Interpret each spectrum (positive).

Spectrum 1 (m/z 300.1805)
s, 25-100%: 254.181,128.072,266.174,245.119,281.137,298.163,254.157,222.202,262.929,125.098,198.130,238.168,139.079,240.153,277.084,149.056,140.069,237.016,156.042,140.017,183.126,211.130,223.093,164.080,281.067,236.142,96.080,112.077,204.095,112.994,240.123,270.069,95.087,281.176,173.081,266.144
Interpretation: Tentative composition C15H26NO5+. Much of the strong signal is not assigned to this ion. RT = 152 s

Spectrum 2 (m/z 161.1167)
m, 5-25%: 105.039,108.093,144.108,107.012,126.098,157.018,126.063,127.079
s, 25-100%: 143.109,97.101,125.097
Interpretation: Ion formula C8H17O3+; adduct and structure open. This scan alone may not settle the call. RT = 163 s

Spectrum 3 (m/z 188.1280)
w, 0-5%: 106.066 [C7H8N+ (loss of C2H10O3)],160.113,153.093,105.069 [C8H9+ (loss of CH9NO3)],155.073,144.106,159.961,171.123,92.053
m, 5-25%: 188.130 [C9H18NO3+ (precursor)],125.093,93.069 [C7H9+ (loss of C2H9NO3)],152.103,142.120,97.107,101.017,142.140,107.090,170.075,101.001,123.081 [C8H11O+ (loss of CH7NO2)],171.100
s, 25-100%: 170.117 [C9H16NO2+ (loss of H2O)]
Interpretation: Ion C9H18NO3+, likely [M+H]+ of C9H17NO3; structure open. This scan alone may not settle the call. (p = 0.91). RT = 152 s.
Ranked candidates for C9H17NO3 [M+H]+: 25% 8-amino-7-oxononanoic acid, CC(N)C(=O)CCCCCC(=O)O; 75% something else

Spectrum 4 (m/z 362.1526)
w, 0-5%: 109.064 [C7H9O+],319.128,319.174,167.056,266.156 [C15H21FNO2+ (loss of C3N2O2)],215.065,293.094 [C14H14FN2O4+ (loss of C4H7N)],314.183,345.372,350.156,95.078,233.088,262.076
m, 5-25%: 362.148 [C18H21FN3O4+ (precursor)],164.071,261.115,318.166,159.105,262.133,360.207,105.034,183.112,181.053,112.076 [C6H10NO+],165.085 [C5H13N2O4+ (loss of C13H8FN)],260.116,205.080 [C11H10FN2O+ (loss of C7H11NO3)],218.058,162.072 [C10H9FN+],249.073 [C17H10FO+ (loss of CH11N3O3)],339.206,343.152,342.201,360.136,219.065 [C12H11O4+ (loss of C6H10FN3)]
s, 25-100%: 163.075 [C10H11O2+ (loss of C8H10FN3O2)]
Interpretation: [M+H]+ of C18H20FN3O4; best candidate, uncertain: Levofloxacin, CC1COc2c(N3CCN(C)CC3)c(F)cc3c(=O)c(C(=O)O)cn1c23. This scan alone may not settle the call. (p = 0.52). RT = 153 s.
Ranked candidates for C18H20FN3O4 [M+H]+: 52% Levofloxacin, CC1COc2c(N3CCN(C)CC3)c(F)cc3c(=O)c(C(=O)O)cn1c23; 48% something else

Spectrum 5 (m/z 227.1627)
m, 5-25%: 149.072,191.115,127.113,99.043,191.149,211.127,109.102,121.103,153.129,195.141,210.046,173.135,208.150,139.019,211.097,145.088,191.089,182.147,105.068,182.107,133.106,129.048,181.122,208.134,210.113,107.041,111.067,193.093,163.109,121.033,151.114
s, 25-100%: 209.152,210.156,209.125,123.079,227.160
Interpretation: Tentative composition C13H23O3+. Much of the strong signal is not assigned to this ion. RT = 161 s

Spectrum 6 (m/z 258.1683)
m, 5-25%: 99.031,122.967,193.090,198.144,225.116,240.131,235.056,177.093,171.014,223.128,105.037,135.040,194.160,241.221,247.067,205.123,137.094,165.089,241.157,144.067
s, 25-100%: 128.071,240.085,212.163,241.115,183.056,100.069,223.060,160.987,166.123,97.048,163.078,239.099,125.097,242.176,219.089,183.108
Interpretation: Neutral losses: CH2O2 to 212.163. RT = 155 s

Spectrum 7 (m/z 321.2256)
w, 0-5%: 296.039,207.107,236.111
m, 5-25%: 287.151,161.098 [C11H13O+ (loss of C5H20O5)],97.102 [C7H13+],125.068,304.143,107.087 [C8H11+],105.026,119.081,143.072,144.109,235.053,167.067,285.128,195.091,219.190,302.208,182.082,249.083,285.062,304.165,304.285,233.076,250.110,231.097,304.212,162.111,302.121,155.030,261.082,319.125
s, 25-100%: 143.108 [C8H15O2+ (loss of C8H18O4)],161.118 [C8H17O3+ (loss of C8H16O3)],125.095 [C8H13O+ (loss of C8H20O5)]
Interpretation: Ion formula C16H33O6+; adduct and structure open. This scan alone may not settle the call. (p = 0.95). RT = 163 s

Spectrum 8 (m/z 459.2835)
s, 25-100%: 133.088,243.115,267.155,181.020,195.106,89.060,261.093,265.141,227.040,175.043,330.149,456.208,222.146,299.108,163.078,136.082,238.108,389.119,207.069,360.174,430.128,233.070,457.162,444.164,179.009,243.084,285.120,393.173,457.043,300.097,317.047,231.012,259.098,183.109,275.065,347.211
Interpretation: Tentative composition C20H43O11+. This scan alone may not settle the call. Much of the strong signal is not assigned to this ion. RT = 161 s

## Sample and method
Sample origin: Homo sapiens
Acquired on: maXis
Study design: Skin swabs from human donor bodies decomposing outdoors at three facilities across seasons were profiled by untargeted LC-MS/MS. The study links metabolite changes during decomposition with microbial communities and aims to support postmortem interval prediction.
Clinical group: deceased
Extract: 80% methanol
Method: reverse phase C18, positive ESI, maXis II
Material: skin swab
Treatment: decomposition of donor body outdoors
Dataset: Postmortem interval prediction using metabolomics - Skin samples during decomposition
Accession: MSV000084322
